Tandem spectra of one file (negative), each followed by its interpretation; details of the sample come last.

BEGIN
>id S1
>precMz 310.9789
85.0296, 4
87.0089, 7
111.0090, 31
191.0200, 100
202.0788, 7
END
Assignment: Small ions: 87.0089 C3H3O3-.

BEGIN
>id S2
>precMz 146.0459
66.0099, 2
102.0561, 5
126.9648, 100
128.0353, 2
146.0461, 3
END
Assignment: Composition C5H8NO4-; not identified further. Some main peaks are unassigned, so the spectrum may be mixed.

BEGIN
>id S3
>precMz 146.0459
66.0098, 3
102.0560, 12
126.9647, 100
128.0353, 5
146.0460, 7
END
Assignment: Composition C5H8NO4-; not identified further. Some main peaks are unassigned, so the spectrum may be mixed.

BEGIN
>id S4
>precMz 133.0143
71.0138, 22 [C3H3O2- (loss of CH2O3)]
115.0037, 66 [C4H3O4- (loss of H2O)]
133.0145, 100 [C4H5O5- (precursor)]
END
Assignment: Composition C4H5O5-; not identified further. This scan alone may not settle the call.

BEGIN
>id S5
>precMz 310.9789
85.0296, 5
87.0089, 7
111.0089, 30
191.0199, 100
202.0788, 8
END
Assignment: Small ions: 87.0089 C3H3O3-.

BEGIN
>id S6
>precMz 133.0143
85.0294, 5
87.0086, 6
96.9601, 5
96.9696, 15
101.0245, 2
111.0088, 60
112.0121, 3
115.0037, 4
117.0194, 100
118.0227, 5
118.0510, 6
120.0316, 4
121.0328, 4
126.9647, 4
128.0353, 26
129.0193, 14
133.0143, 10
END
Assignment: Composition C4H5O5-; not identified further. Some main peaks are unassigned, so the spectrum may be mixed.

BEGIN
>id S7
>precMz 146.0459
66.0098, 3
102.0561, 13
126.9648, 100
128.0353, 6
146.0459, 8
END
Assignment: Composition C5H8NO4-; not identified further. Some main peaks are unassigned, so the spectrum may be mixed.

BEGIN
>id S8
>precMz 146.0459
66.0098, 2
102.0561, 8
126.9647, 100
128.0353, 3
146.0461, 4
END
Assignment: Composition C5H8NO4-; not identified further. Some main peaks are unassigned, so the spectrum may be mixed.

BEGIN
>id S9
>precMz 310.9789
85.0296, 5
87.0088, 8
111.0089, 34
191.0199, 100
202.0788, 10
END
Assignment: Small ions: 87.0088 C3H3O3-, 85.0296 C4H5O2-.

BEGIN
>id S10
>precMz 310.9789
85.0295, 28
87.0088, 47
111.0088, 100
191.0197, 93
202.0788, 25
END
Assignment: Small ions: 87.0088 C3H3O3-, 85.0295 C4H5O2-.

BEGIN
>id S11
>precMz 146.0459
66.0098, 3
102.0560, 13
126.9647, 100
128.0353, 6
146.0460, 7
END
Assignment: Composition C5H8NO4-; not identified further. Some main peaks are unassigned, so the spectrum may be mixed.

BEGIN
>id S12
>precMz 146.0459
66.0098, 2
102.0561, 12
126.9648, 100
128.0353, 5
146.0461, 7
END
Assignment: Composition C5H8NO4-; not identified further. Some main peaks are unassigned, so the spectrum may be mixed.

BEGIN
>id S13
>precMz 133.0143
71.0139, 23 [C3H3O2- (loss of CH2O3)]
115.0038, 69 [C4H3O4- (loss of H2O)]
133.0145, 100 [C4H5O5- (precursor)]
END
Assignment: Composition C4H5O5-; not identified further. This scan alone may not settle the call.

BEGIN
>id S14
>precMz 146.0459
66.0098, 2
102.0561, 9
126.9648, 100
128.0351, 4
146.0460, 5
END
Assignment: Composition C5H8NO4-; not identified further. Some main peaks are unassigned, so the spectrum may be mixed.

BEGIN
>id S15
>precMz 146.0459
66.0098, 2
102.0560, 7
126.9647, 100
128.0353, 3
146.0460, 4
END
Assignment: Composition C5H8NO4-; not identified further. Some main peaks are unassigned, so the spectrum may be mixed.

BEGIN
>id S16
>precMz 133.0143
71.0138, 22 [C3H3O2- (loss of CH2O3)]
115.0037, 69 [C4H3O4- (loss of H2O)]
133.0145, 100 [C4H5O5- (precursor)]
END
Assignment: Composition C4H5O5-; not identified further. This scan alone may not settle the call.
